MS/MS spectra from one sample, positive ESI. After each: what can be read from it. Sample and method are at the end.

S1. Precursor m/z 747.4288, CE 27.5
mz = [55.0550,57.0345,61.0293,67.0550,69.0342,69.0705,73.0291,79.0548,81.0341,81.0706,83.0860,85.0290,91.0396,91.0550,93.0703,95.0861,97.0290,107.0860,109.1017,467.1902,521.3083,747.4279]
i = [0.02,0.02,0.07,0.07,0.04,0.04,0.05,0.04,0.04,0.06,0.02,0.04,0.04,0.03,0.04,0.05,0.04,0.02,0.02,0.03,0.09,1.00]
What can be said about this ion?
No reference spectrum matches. No confident formula. Low-mass fragments fit 109.1017 C8H13+, 107.0860 C8H11+, 97.0290 C5H5O2+, 95.0861 C7H11+, 93.0703 C7H9+, 91.0396 C3H7O3+, 85.0290 C4H5O2+, 83.0860 C6H11+, 81.0341 C5H5O+, 79.0548 C6H7+.

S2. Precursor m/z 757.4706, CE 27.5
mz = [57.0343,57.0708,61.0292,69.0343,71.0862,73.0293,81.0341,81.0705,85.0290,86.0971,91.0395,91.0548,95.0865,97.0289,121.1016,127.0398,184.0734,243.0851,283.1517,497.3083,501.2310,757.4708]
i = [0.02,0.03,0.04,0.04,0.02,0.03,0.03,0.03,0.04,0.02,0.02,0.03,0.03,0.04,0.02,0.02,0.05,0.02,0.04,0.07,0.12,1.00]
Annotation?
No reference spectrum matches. No confident formula. Low-mass fragments fit 121.1016 C9H13+, 97.0289 C5H5O2+, 91.0548 C7H7+, 91.0395 C3H7O3+, 86.0971 C5H12N+, 85.0290 C4H5O2+, 81.0705 C6H9+, 81.0341 C5H5O+. Possible markers: 91.0548 (benzyl or tropylium).

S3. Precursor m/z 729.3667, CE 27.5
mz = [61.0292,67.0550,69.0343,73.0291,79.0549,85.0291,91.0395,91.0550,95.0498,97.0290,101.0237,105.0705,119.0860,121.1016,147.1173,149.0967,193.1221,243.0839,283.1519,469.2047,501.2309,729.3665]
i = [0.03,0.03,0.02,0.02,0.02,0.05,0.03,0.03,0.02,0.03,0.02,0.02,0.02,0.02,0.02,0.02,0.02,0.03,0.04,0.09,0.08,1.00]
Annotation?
Ion formula probably C34H58NaO15+.
Peak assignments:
  61.0292 C2H5O2+
  67.0550 C5H7+
  69.0343 C4H5O+
  73.0291 C3H5O2+
  79.0549 C6H7+
  85.0291 C4H5O2+
  91.0395 C3H7O3+
  91.0550 C7H7+
  95.0498 C6H7O+
  97.0290 C5H5O2+
  101.0237 C4H5O3+
  105.0705 C8H9+
  119.0860 C9H11+
  121.1016 C9H13+
  147.1173 C11H15+
  149.0967 C10H13O+
  193.1221 C12H17O2+
  243.0839 C9H16NaO6+
  283.1519 C13H24NaO5+
  469.2047 C21H34NaO10+
  501.2309 C22H38NaO11+
  729.3665 C34H58NaO15+ (precursor)

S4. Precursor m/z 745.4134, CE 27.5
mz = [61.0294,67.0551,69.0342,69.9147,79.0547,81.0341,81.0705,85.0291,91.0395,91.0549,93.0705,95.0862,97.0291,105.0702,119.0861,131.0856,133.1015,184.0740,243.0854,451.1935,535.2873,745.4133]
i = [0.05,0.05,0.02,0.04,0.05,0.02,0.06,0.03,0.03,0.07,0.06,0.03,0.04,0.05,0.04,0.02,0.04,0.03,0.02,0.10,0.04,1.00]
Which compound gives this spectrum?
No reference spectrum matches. Ranked ion formulas (unconfirmed): C39H62NaO12+ 0.18. Low-mass fragments fit 133.1015 C10H13+, 131.0856 C10H11+, 119.0861 C9H11+, 105.0702 C8H9+, 97.0291 C5H5O2+, 95.0862 C7H11+, 93.0705 C7H9+, 91.0549 C7H7+, 91.0395 C3H7O3+, 81.0341 C5H5O+, 79.0547 C6H7+. Possible markers: 91.0549 (benzyl or tropylium).

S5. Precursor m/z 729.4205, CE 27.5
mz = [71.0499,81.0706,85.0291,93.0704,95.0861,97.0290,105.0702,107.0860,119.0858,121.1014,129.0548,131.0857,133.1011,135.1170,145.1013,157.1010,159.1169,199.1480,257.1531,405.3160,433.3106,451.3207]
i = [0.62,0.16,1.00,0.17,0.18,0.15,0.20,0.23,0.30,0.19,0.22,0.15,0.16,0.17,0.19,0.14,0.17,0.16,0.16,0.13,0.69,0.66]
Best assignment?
Ion formula probably C41H61O11+.
Peak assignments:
  71.0499 C4H7O+
  81.0706 C6H9+
  85.0291 C4H5O2+
  93.0704 C7H9+
  95.0861 C7H11+
  97.0290 C5H5O2+
  105.0702 C8H9+
  107.0860 C8H11+
  119.0858 C9H11+
  121.1014 C9H13+
  129.0548 C6H9O3+
  131.0857 C10H11+
  133.1011 C10H13+
  135.1170 C10H15+
  145.1013 C11H13+
  157.1010 C12H13+
  159.1169 C12H15+
  199.1480 C15H19+
  405.3160 C29H41O+
  433.3106 C30H41O2+
  451.3207 C30H43O3+

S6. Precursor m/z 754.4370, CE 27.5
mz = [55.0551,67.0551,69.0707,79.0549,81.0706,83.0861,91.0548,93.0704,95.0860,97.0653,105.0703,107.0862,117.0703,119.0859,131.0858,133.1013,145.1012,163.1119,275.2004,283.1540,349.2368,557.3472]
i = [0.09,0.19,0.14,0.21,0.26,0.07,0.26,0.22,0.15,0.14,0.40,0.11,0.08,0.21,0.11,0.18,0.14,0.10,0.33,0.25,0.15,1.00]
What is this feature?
Likely formula C39H60O13 ([M+NH4]+, ion C39H64NO13+).
Peak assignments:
  55.0551 C4H7+
  67.0551 C5H7+
  69.0707 C5H9+
  79.0549 C6H7+
  81.0706 C6H9+
  83.0861 C6H11+
  91.0548 C7H7+
  93.0704 C7H9+
  95.0860 C7H11+
  97.0653 C6H9O+
  105.0703 C8H9+
  107.0862 C8H11+
  117.0703 C9H9+
  119.0859 C9H11+
  131.0858 C10H11+
  133.1013 C10H13+
  145.1012 C11H13+
  163.1119 C11H15O+
  275.2004 C18H27O2+
  283.1540 C15H23O5+
  557.3472 C33H49O7+

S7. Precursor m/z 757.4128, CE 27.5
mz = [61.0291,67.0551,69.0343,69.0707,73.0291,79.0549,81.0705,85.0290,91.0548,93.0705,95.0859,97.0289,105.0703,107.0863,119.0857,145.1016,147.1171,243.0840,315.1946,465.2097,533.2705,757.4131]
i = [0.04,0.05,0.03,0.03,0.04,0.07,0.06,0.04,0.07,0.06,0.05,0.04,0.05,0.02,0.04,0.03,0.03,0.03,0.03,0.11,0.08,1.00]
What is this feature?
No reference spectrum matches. No confident formula. Low-mass fragments fit 147.1171 C11H15+, 145.1016 C11H13+, 119.0857 C9H11+, 105.0703 C8H9+, 97.0289 C5H5O2+, 95.0859 C7H11+, 93.0705 C7H9+, 91.0548 C7H7+, 85.0290 C4H5O2+, 81.0705 C6H9+, 79.0549 C6H7+. Possible markers: 91.0548 (benzyl or tropylium).

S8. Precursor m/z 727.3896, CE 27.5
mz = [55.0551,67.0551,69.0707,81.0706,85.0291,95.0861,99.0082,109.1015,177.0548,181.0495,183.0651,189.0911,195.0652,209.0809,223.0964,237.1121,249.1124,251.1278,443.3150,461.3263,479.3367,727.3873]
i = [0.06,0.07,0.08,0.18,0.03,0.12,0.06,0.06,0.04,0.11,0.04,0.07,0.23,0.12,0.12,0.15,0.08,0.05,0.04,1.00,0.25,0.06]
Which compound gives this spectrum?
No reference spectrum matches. Ranked ion formulas (unconfirmed): C37H59O14+ 0.59. Top candidate: [M+H]+ of C37H58O14. Under C37H59O14+: fragments: 479.3367 C28H47O6+, 461.3263 C28H45O5+, 251.1278 C14H19O4+, 249.1124 C14H17O4+, 237.1121 C13H17O4+, 223.0964 C12H15O4+, 209.0809 C11H13O4+, 195.0652 C10H11O4+, 189.0911 C12H13O2+, 181.0495 C9H9O4+, 177.0548 C10H9O3+, 109.1015 C8H13+, 99.0082 C4H3O3+, 95.0861 C7H11+, 81.0706 C6H9+, 69.0707 C5H9+, 67.0551 C5H7+, 55.0551 C4H7+.

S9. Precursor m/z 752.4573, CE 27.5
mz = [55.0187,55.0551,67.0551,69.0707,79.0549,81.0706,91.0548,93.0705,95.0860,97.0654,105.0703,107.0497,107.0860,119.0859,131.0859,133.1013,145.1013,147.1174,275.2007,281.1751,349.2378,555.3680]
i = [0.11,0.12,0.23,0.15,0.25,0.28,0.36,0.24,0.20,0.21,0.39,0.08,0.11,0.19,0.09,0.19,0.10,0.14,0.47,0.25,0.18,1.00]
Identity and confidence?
Ion formula probably C40H66NO12+.
Peak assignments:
  55.0187 C3H3O+
  55.0551 C4H7+
  67.0551 C5H7+
  69.0707 C5H9+
  79.0549 C6H7+
  81.0706 C6H9+
  91.0548 C7H7+
  93.0705 C7H9+
  95.0860 C7H11+
  97.0654 C6H9O+
  105.0703 C8H9+
  107.0497 C7H7O+
  107.0860 C8H11+
  119.0859 C9H11+
  131.0859 C10H11+
  133.1013 C10H13+
  145.1013 C11H13+
  147.1174 C11H15+
  275.2007 C18H27O2+
  281.1751 C16H25O4+
  349.2378 C21H33O4+
  555.3680 C34H51O6+

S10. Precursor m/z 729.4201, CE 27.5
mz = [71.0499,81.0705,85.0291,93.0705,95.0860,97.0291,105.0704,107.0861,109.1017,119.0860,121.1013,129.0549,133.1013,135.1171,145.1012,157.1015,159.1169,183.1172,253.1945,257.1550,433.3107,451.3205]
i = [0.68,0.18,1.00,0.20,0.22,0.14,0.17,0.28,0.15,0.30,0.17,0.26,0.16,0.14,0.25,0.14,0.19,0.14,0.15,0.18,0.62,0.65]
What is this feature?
Ion formula probably C41H61O11+.
Peak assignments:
  71.0499 C4H7O+
  81.0705 C6H9+
  85.0291 C4H5O2+
  93.0705 C7H9+
  95.0860 C7H11+
  97.0291 C5H5O2+
  105.0704 C8H9+
  107.0861 C8H11+
  109.1017 C8H13+
  119.0860 C9H11+
  121.1013 C9H13+
  129.0549 C6H9O3+
  133.1013 C10H13+
  135.1171 C10H15+
  145.1012 C11H13+
  157.1015 C12H13+
  159.1169 C12H15+
  183.1172 C14H15+
  257.1550 C17H21O2+
  433.3107 C30H41O2+
  451.3205 C30H43O3+

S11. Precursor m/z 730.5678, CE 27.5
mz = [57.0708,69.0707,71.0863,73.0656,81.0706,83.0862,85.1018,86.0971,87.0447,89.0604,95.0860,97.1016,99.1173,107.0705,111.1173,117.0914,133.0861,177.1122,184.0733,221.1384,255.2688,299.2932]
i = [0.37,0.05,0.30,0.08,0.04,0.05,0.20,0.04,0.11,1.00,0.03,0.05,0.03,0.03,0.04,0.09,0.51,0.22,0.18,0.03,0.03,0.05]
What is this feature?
Ion formula probably C37H80NO12+.
Candidates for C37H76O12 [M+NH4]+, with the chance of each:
  CCCCCCCCCCCCCCCOCCOCCOCCOCCOCCOCCOCCOCCOCCOCCOCCO: 0.50
  other: 0.50
Peak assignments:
  57.0708 C4H9+
  69.0707 C5H9+
  71.0863 C5H11+
  73.0656 C4H9O+
  83.0862 C6H11+
  85.1018 C6H13+
  87.0447 C4H7O2+
  89.0604 C4H9O2+
  97.1016 C7H13+
  117.0914 C6H13O2+
  133.0861 C6H13O3+
  177.1122 C8H17O4+
  184.0733 C9H12O4+•

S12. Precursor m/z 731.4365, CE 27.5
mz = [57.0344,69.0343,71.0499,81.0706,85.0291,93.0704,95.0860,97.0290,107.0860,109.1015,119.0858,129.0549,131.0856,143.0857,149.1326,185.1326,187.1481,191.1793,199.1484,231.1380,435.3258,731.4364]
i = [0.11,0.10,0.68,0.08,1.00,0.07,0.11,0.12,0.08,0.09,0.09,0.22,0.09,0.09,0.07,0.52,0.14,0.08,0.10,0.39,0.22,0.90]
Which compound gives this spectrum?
Ion formula probably C41H63O11+.
Peak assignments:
  57.0344 C3H5O+
  69.0343 C4H5O+
  71.0499 C4H7O+
  81.0706 C6H9+
  85.0291 C4H5O2+
  93.0704 C7H9+
  95.0860 C7H11+
  97.0290 C5H5O2+
  107.0860 C8H11+
  109.1015 C8H13+
  119.0858 C9H11+
  129.0549 C6H9O3+
  131.0856 C10H11+
  143.0857 C11H11+
  149.1326 C11H17+
  185.1326 C14H17+
  187.1481 C14H19+
  191.1793 C14H23+
  199.1484 C15H19+
  231.1380 C15H19O2+
  435.3258 C30H43O2+
  731.4364 C41H63O11+ (precursor)

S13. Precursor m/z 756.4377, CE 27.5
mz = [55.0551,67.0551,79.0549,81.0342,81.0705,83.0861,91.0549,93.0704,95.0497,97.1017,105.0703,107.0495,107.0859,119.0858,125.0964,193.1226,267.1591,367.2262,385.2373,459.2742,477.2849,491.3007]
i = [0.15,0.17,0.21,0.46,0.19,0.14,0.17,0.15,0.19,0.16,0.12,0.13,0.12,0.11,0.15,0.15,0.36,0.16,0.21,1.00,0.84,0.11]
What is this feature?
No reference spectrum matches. No confident formula. Low-mass fragments fit 125.0964 C8H13O+, 119.0858 C9H11+, 107.0859 C8H11+, 107.0495 C7H7O+, 105.0703 C8H9+, 97.1017 C7H13+, 95.0497 C6H7O+, 93.0704 C7H9+, 91.0549 C7H7+, 83.0861 C6H11+. Possible markers: 91.0549 (benzyl or tropylium).

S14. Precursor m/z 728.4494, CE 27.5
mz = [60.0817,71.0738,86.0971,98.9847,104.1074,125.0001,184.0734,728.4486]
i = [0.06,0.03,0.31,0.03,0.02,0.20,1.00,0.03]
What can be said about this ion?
A weak lead: PS 32:4, C38H66NO10P, [M+H]+.
Peak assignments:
  60.0817 C3H10N+
  86.0971 C5H12N+
  125.0001 C2H6O4P+
  184.0734 C5H15NO4P+
  728.4486 C38H67NO10P+ (precursor)

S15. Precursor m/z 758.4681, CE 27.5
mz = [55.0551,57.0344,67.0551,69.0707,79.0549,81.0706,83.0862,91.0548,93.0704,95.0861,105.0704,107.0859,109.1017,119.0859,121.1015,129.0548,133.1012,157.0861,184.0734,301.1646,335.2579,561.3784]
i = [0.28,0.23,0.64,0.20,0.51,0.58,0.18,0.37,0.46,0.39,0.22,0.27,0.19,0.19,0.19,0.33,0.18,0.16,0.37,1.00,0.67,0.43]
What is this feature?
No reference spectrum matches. No confident formula. Low-mass fragments fit 157.0861 C8H13O3+, 133.1012 C10H13+, 129.0548 C6H9O3+, 121.1015 C9H13+, 119.0859 C9H11+, 109.1017 C8H13+, 107.0859 C8H11+, 105.0704 C8H9+, 95.0861 C7H11+, 93.0704 C7H9+, 91.0548 C7H7+, 83.0862 C6H11+. Possible markers: 91.0548 (benzyl or tropylium).

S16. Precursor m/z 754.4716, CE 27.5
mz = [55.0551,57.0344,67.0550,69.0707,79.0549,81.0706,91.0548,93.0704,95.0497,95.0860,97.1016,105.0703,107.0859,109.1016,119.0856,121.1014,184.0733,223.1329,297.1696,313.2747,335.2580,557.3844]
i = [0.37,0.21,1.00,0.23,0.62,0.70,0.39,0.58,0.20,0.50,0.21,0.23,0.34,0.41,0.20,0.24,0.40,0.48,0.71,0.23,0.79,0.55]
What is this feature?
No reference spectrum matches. No confident formula. Low-mass fragments fit 121.1014 C9H13+, 119.0856 C9H11+, 109.1016 C8H13+, 107.0859 C8H11+, 105.0703 C8H9+, 97.1016 C7H13+, 95.0860 C7H11+, 95.0497 C6H7O+, 93.0704 C7H9+, 91.0548 C7H7+. Possible markers: 91.0548 (benzyl or tropylium).

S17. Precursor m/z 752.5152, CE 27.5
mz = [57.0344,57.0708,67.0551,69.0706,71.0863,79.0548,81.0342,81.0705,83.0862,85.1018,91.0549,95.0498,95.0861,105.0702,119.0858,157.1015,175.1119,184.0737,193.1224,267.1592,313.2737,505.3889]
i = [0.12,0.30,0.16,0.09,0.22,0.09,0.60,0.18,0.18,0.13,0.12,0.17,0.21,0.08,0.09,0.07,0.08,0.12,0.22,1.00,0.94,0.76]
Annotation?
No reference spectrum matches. No confident formula. Low-mass fragments fit 157.1015 C12H13+, 119.0858 C9H11+, 105.0702 C8H9+, 95.0861 C7H11+, 95.0498 C6H7O+, 85.1018 C6H13+, 79.0548 C6H7+.

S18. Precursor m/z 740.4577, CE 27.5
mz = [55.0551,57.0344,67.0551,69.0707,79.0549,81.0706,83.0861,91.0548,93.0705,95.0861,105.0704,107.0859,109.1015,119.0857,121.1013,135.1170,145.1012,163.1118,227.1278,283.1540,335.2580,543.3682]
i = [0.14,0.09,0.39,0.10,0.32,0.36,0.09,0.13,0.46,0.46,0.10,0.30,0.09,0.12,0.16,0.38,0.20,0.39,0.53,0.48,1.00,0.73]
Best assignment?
Ion formula probably C39H66NO12+.
Peak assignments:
  55.0551 C4H7+
  57.0344 C3H5O+
  67.0551 C5H7+
  69.0707 C5H9+
  79.0549 C6H7+
  81.0706 C6H9+
  83.0861 C6H11+
  91.0548 C7H7+
  93.0705 C7H9+
  95.0861 C7H11+
  105.0704 C8H9+
  107.0859 C8H11+
  109.1015 C8H13+
  119.0857 C9H11+
  121.1013 C9H13+
  135.1170 C10H15+
  145.1012 C11H13+
  163.1118 C11H15O+
  227.1278 C12H19O4+
  283.1540 C15H23O5+
  335.2580 C21H35O3+
  543.3682 C33H51O6+

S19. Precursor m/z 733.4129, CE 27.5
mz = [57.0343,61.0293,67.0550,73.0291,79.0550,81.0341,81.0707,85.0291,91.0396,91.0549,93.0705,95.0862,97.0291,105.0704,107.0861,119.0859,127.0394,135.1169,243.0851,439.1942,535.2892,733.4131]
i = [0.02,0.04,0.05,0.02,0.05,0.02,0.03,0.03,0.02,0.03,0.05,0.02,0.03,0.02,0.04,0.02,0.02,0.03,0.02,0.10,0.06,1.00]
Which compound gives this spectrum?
Likely formula C38H62O12 ([M+Na]+, ion C38H62NaO12+).
Peak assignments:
  57.0343 C3H5O+
  61.0293 C2H5O2+
  67.0550 C5H7+
  73.0291 C3H5O2+
  79.0550 C6H7+
  81.0341 C5H5O+
  81.0707 C6H9+
  85.0291 C4H5O2+
  91.0396 C3H7O3+
  91.0549 C7H7+
  93.0705 C7H9+
  95.0862 C7H11+
  97.0291 C5H5O2+
  105.0704 C8H9+
  107.0861 C8H11+
  119.0859 C9H11+
  127.0394 C6H7O3+
  135.1169 C10H15+
  243.0851 C9H16NaO6+
  439.1942 C20H32NaO9+
  535.2892 C27H44NaO9+
  733.4131 C38H62NaO12+ (precursor)

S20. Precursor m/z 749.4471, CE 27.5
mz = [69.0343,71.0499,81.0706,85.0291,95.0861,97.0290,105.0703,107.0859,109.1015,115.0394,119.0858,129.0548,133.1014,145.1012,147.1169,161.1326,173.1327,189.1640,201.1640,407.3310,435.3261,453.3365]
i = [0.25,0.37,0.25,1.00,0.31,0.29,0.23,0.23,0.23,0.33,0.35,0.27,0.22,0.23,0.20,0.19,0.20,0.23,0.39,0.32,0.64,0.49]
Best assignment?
Likely formula C41H64O12 ([M+H]+, ion C41H65O12+). Likely class: Prenol lipids.
Peak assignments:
  69.0343 C4H5O+
  71.0499 C4H7O+
  81.0706 C6H9+
  85.0291 C4H5O2+
  95.0861 C7H11+
  97.0290 C5H5O2+
  105.0703 C8H9+
  107.0859 C8H11+
  109.1015 C8H13+
  115.0394 C5H7O3+
  119.0858 C9H11+
  129.0548 C6H9O3+
  133.1014 C10H13+
  145.1012 C11H13+
  147.1169 C11H15+
  161.1326 C12H17+
  173.1327 C13H17+
  189.1640 C14H21+
  201.1640 C15H21+
  407.3310 C29H43O+
  435.3261 C30H43O2+
  453.3365 C30H45O3+

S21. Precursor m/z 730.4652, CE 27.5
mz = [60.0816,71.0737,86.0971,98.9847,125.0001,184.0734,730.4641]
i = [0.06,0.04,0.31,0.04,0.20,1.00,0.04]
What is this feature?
Probably PC 30:4;O2, C38H69NO10P, as [M]+.
Peak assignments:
  60.0816 C3H10N+
  86.0971 C5H12N+
  125.0001 C2H6O4P+
  184.0734 C5H15NO4P+
  730.4641 C38H69NO10P+ (precursor)

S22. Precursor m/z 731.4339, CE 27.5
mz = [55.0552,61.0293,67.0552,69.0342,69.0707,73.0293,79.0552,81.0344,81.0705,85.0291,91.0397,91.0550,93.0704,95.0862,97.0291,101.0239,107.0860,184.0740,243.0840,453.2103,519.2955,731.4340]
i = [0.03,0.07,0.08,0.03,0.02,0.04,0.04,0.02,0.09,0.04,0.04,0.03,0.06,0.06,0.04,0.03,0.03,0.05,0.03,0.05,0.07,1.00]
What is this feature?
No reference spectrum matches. No confident formula. Low-mass fragments fit 107.0860 C8H11+, 101.0239 C4H5O3+, 95.0862 C7H11+, 93.0704 C7H9+.

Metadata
Organism listed for the study: Ilex latifolia
Mass spectrometer: Q Exactive
Study: Reference metabolome of Ilex latifolia, several tissues, redundant spectra removed
